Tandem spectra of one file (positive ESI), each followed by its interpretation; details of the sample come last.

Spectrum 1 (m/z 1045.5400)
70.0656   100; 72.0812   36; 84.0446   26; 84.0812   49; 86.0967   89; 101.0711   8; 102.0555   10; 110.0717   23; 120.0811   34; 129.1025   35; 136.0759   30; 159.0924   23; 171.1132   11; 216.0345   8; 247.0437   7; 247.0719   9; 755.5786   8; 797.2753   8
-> Fragment formulas: 86.0967 C5H12N+, 84.0812 C5H10N+, 70.0656 C4H8N+. Best ion formula, uncertain: C57H73N8O11+. Confidence 0.56. tR 244 s.

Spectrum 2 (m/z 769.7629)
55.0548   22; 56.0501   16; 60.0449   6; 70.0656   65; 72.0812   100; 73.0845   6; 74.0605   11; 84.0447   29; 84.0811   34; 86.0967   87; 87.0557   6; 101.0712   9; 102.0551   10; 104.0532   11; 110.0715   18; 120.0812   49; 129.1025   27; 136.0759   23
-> By mass alone: 120.0812 C8H10N+, 86.0967 C5H12N+, 84.0811 C5H10N+, 72.0812 C4H10N+, 70.0656 C4H8N+. Formula: undetermined. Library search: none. tR 330 s.

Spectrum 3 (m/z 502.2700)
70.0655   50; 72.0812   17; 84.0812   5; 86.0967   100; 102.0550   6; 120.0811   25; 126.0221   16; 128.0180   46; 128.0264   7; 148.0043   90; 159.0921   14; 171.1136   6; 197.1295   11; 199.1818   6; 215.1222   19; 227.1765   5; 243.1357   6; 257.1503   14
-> By mass alone: 159.0921 C10H11N2+, 120.0811 C8H10N+, 86.0967 C5H12N+, 72.0812 C4H10N+, 70.0655 C4H8N+. Formula: undetermined. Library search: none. tR 220 s.

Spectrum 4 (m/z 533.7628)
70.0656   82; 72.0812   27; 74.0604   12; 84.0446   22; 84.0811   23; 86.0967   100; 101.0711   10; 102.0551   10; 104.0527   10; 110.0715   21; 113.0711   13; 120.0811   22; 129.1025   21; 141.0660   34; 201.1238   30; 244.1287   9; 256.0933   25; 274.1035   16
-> By mass alone: 141.0660 C6H9N2O2+, 86.0967 C5H12N+, 84.0811 C5H10N+, 72.0812 C4H10N+, 70.0656 C4H8N+. Formula: undetermined. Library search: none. tR 141 s.

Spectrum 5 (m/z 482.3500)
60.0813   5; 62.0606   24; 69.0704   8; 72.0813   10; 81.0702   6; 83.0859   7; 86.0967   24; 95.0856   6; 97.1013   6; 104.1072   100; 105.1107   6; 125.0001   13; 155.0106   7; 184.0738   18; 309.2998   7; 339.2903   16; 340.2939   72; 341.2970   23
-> By mass alone: 104.1072 C5H14NO+, 86.0967 C5H12N+, 72.0813 C4H10N+, 69.0704 C5H9+, 62.0606 C2H8NO+. Formula: undetermined. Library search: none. tR 388 s.

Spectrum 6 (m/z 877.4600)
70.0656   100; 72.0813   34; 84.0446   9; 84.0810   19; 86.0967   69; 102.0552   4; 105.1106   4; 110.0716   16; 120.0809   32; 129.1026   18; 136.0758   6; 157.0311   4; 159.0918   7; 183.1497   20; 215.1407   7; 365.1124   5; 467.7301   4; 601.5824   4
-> By mass alone: 120.0809 C8H10N+, 86.0967 C5H12N+, 84.0810 C5H10N+, 72.0813 C4H10N+, 70.0656 C4H8N+. Formula: undetermined. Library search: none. tR 226 s.

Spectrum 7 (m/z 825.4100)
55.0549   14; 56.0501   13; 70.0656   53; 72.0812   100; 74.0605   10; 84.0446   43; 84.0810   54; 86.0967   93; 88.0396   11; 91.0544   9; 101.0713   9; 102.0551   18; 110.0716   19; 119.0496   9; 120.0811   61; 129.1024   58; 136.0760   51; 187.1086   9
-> By mass alone: 120.0811 C8H10N+, 86.0967 C5H12N+, 84.0810 C5H10N+, 72.0812 C4H10N+, 70.0656 C4H8N+. Formula: undetermined. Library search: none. tR 268 s.

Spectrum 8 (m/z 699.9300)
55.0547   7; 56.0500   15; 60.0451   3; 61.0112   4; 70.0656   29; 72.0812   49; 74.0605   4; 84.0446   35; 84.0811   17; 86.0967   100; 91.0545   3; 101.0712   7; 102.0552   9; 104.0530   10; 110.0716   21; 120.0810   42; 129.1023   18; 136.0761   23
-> By mass alone: 120.0810 C8H10N+, 86.0967 C5H12N+, 84.0446 C4H6NO+, 72.0812 C4H10N+, 70.0656 C4H8N+. Formula: undetermined. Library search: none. tR 315 s.

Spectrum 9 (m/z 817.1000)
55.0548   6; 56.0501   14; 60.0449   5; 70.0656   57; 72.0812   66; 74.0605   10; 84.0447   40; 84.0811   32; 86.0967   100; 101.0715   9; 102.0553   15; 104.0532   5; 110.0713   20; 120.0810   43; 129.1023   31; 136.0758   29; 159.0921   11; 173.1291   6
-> By mass alone: 120.0810 C8H10N+, 86.0967 C5H12N+, 84.0447 C4H6NO+, 72.0812 C4H10N+, 70.0656 C4H8N+. Formula: undetermined. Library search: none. tR 307 s.

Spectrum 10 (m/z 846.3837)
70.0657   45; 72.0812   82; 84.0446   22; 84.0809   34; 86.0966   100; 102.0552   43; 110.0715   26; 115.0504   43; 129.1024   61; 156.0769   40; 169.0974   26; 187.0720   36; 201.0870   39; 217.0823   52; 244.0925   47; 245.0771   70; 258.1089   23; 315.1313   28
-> Best ion formula, uncertain: C34H56N9O16+. A better scan would help confirm this. Confidence 0.90. tR 145 s.

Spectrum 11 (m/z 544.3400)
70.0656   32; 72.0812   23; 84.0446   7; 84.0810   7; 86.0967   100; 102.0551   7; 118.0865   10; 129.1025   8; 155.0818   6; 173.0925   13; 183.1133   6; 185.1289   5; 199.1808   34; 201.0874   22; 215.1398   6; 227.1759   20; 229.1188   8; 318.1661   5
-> By mass alone: 173.0925 C7H13N2O3+, 118.0865 C5H12NO2+, 86.0967 C5H12N+, 72.0812 C4H10N+, 70.0656 C4H8N+. Tentative formulas, best first: C30H46N3O6+, score 0.08. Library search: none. tR 164 s.

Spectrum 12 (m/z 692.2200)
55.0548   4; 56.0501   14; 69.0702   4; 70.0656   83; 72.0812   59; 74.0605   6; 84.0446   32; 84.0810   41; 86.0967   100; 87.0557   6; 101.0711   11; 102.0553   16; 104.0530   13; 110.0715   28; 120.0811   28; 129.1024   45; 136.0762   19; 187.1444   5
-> By mass alone: 86.0967 C5H12N+, 84.0810 C5H10N+, 84.0446 C4H6NO+, 72.0812 C4H10N+, 70.0656 C4H8N+. Formula: undetermined. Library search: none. tR 269 s.

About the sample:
Species: Mus musculus
Instrument: Q Exactive
This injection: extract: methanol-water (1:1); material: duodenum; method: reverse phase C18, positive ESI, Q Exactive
Study: ABX 3D Mouse Plates 1-16
